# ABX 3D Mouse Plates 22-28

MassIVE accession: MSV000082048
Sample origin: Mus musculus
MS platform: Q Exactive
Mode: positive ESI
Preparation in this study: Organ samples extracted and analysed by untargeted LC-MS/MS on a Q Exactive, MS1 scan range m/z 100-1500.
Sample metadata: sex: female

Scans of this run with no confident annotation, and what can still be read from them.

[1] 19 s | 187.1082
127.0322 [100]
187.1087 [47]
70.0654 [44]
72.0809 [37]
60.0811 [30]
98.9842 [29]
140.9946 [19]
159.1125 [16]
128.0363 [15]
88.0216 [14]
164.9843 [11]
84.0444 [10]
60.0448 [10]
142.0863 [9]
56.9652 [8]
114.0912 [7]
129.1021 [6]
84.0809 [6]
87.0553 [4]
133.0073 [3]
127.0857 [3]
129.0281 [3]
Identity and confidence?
Composition C8H15N2O3+; not identified further. A better scan would help confirm this.

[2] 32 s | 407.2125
159.1130 [100] (C7H15N2O2+)
203.1023 [65] (C8H15N2O4+)
185.0919 [45] (C8H13N2O3+)
134.0810 [36] (C5H12NO3+)
221.1125 [32] (C8H17N2O5+ loss of C8H14N2O3)
187.1078 [30] (C8H15N2O3+)
72.0809 [23] (C4H10N+)
144.0656 [11] (C6H10NO3+)
60.0447 [10] (C2H6NO+)
116.0704 [8] (C5H10NO2+)
114.0906 [8] (C6H12NO+)
289.8732 [6]
98.0602 [6] (C5H8NO+)
143.1326 [6]
231.8168 [6]
382.9806 [6]
Best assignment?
Tentative composition C16H31N4O8+. Estimated probability 0.77.
Chance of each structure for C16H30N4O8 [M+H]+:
CC(C)C(NC(=O)C(N)CO)C(=O)NC(C(=O)NC(C(=O)O)C(C)O)C(C)O (in silico), p=0.07
CCC(N)C(=O)NC(C(=O)NC(C(=O)NC(C(=O)O)C(C)O)C(C)O)C(C)O (in silico), p=0.04
CC(O)C(NC(=O)C(NC(=O)C(N)CCCCNCC(=O)O)C(C)O)C(=O)O (in silico), p=0.03
not listed, p=0.86

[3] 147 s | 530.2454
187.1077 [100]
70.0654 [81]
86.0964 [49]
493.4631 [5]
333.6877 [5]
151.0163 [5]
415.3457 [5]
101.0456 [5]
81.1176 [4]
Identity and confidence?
Small ions: 86.0964 C5H12N+, 70.0654 C4H8N+. Often a marker: 86.0964 (leucine or isoleucine immonium), 70.0654 (proline immonium); isomers are possible.

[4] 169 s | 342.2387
229.1541 [100] (C11H21N2O3+ loss of C6H11NO)
70.0653 [96] (C4H8N+)
86.0965 [19] (C5H12N+)
183.1483 [10] (C10H19N2O+ loss of C7H13NO3)
342.2404 [8] (C17H32N3O4+ precursor)
120.0807 [7] (C8H10N+)
110.0711 [7] (C5H8N3+)
84.0809 [5] (C5H10N+)
101.9123 [4]
60.0220 [3]
60.9081 [3]
Best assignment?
Ion C17H32N3O4+, likely [M+H]+ of C17H31N3O4; structure open. Estimated probability 0.96.
Chance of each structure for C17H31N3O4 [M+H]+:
diprotin A, CCC(C)C(N)C(=O)N1CCCC1C(=O)NC(C(=O)O)C(C)CC, p=0.13
Ile-Leu-Pro, CCC(C)C(N)C(=O)NC(CC(C)C)C(=O)N1CCCC1C(=O)O, p=0.05
Ile-Ile-Pro, CCC(C)C(N)C(=O)NC(C(=O)N1CCCC1C(=O)O)C(C)CC, p=0.04
not listed, p=0.78

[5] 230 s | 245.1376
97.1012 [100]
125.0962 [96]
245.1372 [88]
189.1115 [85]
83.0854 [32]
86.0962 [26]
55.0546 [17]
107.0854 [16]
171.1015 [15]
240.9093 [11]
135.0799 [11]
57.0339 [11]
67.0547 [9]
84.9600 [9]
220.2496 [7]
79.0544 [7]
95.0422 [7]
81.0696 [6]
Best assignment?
Precursor loses C6H10O5 to 83.0854. Small ions: 171.1015 C9H15O3+, 125.0962 C8H13O+, 107.0854 C8H11+, 97.1012 C7H13+, 86.0962 C5H12N+, 83.0854 C6H11+, 81.0696 C6H9+, 79.0544 C6H7+, 67.0547 C5H7+, 57.0339 C3H5O+, 55.0546 C4H7+. Often a marker: 86.0962 (leucine or isoleucine immonium); isomers are possible.

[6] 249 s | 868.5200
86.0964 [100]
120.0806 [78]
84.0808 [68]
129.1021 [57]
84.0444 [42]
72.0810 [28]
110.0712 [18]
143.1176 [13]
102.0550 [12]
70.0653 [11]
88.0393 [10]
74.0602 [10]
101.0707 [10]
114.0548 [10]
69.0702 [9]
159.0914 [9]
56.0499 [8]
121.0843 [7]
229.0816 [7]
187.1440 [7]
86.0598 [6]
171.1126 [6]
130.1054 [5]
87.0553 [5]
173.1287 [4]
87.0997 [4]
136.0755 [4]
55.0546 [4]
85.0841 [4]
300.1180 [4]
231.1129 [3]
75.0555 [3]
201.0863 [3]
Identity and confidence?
Small ions: 171.1126 C8H15N2O2+, 159.0914 C10H11N2+, 143.1176 C7H15N2O+, 129.1021 C6H13N2O+, 120.0806 C8H10N+, 114.0548 C5H8NO2+, 110.0712 C5H8N3+, 102.0550 C4H8NO2+, 101.0707 C4H9N2O+, 88.0393 C3H6NO2+, 86.0964 C5H12N+, 86.0598 C4H8NO+, 84.0808 C5H10N+, 84.0444 C4H6NO+, 74.0602 C3H8NO+, 72.0810 C4H10N+, 70.0653 C4H8N+, 69.0702 C5H9+, 56.0499 C3H6N+. Often a marker: 120.0806 (phenylalanine immonium), 110.0712 (histidine immonium), 86.0964 (leucine or isoleucine immonium); isomers are possible.

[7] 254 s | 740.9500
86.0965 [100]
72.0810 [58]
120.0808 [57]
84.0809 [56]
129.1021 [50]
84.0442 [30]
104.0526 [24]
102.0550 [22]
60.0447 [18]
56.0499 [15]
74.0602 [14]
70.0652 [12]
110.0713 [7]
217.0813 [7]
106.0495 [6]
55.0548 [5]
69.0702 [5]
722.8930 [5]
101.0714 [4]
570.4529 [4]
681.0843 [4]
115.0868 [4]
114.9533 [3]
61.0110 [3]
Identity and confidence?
Small ions: 129.1021 C6H13N2O+, 120.0808 C8H10N+, 110.0713 C5H8N3+, 106.0495 C3H8NO3+, 102.0550 C4H8NO2+, 86.0965 C5H12N+, 84.0809 C5H10N+, 84.0442 C4H6NO+, 74.0602 C3H8NO+, 72.0810 C4H10N+, 70.0652 C4H8N+, 69.0702 C5H9+, 60.0447 C2H6NO+, 56.0499 C3H6N+. Often a marker: 120.0808 (phenylalanine immonium), 86.0965 (leucine or isoleucine immonium), 84.0809 (lysine or pipecolate immonium); isomers are possible.

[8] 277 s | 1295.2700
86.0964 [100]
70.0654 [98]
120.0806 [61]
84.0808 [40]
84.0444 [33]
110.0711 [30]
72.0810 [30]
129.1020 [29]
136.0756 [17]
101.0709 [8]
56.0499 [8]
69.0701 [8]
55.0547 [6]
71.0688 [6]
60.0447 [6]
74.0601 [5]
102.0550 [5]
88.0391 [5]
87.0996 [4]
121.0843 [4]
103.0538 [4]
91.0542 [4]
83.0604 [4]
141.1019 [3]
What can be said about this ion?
Small ions: 136.0756 C8H10NO+, 129.1020 C6H13N2O+, 120.0806 C8H10N+, 110.0711 C5H8N3+, 101.0709 C4H9N2O+, 86.0964 C5H12N+, 84.0808 C5H10N+, 84.0444 C4H6NO+, 74.0601 C3H8NO+, 72.0810 C4H10N+, 70.0654 C4H8N+, 69.0701 C5H9+, 60.0447 C2H6NO+, 56.0499 C3H6N+, 55.0547 C4H7+. Often a marker: 136.0756 (tyrosine immonium), 120.0806 (phenylalanine immonium), 110.0711 (histidine immonium); isomers are possible.

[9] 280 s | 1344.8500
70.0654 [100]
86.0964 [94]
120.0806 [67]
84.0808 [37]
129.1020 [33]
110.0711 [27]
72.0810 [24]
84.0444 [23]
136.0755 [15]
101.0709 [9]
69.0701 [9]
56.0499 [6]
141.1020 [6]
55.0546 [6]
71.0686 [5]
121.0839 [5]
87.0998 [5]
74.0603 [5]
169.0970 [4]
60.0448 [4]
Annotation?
Small ions: 141.1020 C7H13N2O+, 136.0755 C8H10NO+, 129.1020 C6H13N2O+, 120.0806 C8H10N+, 110.0711 C5H8N3+, 101.0709 C4H9N2O+, 86.0964 C5H12N+, 84.0808 C5H10N+, 84.0444 C4H6NO+, 72.0810 C4H10N+, 70.0654 C4H8N+, 69.0701 C5H9+, 56.0499 C3H6N+, 55.0546 C4H7+. Often a marker: 136.0755 (tyrosine immonium), 120.0806 (phenylalanine immonium), 110.0711 (histidine immonium); isomers are possible.

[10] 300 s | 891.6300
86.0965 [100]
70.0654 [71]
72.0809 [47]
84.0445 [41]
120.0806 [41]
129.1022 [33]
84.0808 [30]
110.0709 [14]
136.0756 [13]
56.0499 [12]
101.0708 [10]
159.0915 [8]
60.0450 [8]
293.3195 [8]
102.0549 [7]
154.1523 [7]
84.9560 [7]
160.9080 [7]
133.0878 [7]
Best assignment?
Small ions: 159.0915 C10H11N2+, 136.0756 C8H10NO+, 129.1022 C6H13N2O+, 120.0806 C8H10N+, 110.0709 C5H8N3+, 102.0549 C4H8NO2+, 101.0708 C4H9N2O+, 86.0965 C5H12N+, 84.0808 C5H10N+, 84.0445 C4H6NO+, 72.0809 C4H10N+, 70.0654 C4H8N+, 56.0499 C3H6N+. Often a marker: 120.0806 (phenylalanine immonium), 86.0965 (leucine or isoleucine immonium), 84.0808 (lysine or pipecolate immonium); isomers are possible.

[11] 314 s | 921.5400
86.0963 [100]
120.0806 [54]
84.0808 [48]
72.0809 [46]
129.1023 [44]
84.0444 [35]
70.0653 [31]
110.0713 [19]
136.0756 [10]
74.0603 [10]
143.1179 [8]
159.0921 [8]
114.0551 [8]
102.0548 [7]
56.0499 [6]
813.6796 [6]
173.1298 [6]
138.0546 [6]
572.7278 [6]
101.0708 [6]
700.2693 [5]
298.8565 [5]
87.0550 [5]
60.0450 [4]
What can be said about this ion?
Small ions: 159.0921 C10H11N2+, 143.1179 C7H15N2O+, 138.0546 C7H8NO2+, 136.0756 C8H10NO+, 129.1023 C6H13N2O+, 120.0806 C8H10N+, 114.0551 C5H8NO2+, 110.0713 C5H8N3+, 102.0548 C4H8NO2+, 101.0708 C4H9N2O+, 87.0550 C3H7N2O+, 86.0963 C5H12N+, 84.0808 C5H10N+, 84.0444 C4H6NO+, 74.0603 C3H8NO+, 72.0809 C4H10N+, 70.0653 C4H8N+, 56.0499 C3H6N+. Often a marker: 120.0806 (phenylalanine immonium), 110.0713 (histidine immonium), 86.0963 (leucine or isoleucine immonium); isomers are possible.

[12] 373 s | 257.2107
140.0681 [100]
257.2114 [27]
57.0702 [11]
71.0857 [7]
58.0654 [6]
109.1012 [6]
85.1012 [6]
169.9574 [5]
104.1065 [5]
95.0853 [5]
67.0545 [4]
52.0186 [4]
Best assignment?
Tentative composition C15H29O3+. Possibly formed in the source. Much of the strong signal is not assigned to this ion.

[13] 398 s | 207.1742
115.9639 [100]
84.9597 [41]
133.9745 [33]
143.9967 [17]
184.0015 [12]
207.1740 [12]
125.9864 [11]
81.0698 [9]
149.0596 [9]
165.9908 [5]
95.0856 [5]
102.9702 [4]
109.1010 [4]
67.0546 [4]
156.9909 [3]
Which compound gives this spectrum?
Tentative composition C14H23O+. This ion alone may not settle the call. Much of the strong signal is not assigned to this ion.

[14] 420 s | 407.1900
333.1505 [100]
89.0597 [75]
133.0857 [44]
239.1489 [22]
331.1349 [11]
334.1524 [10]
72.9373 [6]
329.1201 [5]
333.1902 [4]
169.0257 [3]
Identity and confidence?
Small ions: 133.0857 C6H13O3+, 89.0597 C4H9O2+. Often a marker: 133.0857 (polyethylene glycol unit), 89.0597 (polyethylene glycol unit); isomers are possible.

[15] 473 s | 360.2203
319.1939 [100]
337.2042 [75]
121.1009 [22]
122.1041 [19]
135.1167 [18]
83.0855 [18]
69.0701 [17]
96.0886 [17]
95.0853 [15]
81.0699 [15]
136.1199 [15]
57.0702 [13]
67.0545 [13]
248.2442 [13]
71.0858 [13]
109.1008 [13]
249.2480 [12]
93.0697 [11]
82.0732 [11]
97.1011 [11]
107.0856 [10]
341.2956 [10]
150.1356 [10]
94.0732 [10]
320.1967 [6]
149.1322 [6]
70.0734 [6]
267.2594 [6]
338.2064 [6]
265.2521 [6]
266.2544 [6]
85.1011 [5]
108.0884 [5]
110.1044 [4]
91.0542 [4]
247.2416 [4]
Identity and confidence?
Small ions: 149.1322 C11H17+, 135.1167 C10H15+, 121.1009 C9H13+, 109.1008 C8H13+, 107.0856 C8H11+, 97.1011 C7H13+, 95.0853 C7H11+, 93.0697 C7H9+, 85.1011 C6H13+, 83.0855 C6H11+, 81.0699 C6H9+, 71.0858 C5H11+, 69.0701 C5H9+, 67.0545 C5H7+, 57.0702 C4H9+.

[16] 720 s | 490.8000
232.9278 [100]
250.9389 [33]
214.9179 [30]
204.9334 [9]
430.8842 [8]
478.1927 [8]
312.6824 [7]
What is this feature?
Reads as inorganic or metal-containing ion. Estimated probability 0.80.
